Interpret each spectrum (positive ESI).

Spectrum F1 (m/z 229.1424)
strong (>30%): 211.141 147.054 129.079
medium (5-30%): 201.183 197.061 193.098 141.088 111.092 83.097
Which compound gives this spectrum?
Best ion formula, uncertain: C12H21O4+. This scan alone may not settle the call. Some main peaks are unassigned, so the spectrum may be mixed. Retention 10.4 min.

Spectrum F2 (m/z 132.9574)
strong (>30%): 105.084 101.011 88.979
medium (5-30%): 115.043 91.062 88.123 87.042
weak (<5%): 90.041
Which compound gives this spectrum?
Reads as inorganic or metal-containing ion. This scan alone may not settle the call. Retention 10.4 min.

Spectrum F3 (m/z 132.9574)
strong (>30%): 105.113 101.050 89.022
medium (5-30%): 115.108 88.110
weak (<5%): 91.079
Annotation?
Reads as inorganic or metal-containing ion. This scan alone may not settle the call. Retention 10.4 min.

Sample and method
Organism or sample type: Homo sapiens
Instrument: LTQ Orbitrap Velos (Thermo Scientific)
Material: maternal plasma
Study: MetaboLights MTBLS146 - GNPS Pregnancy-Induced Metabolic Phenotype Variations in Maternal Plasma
Keywords: Homo sapiens
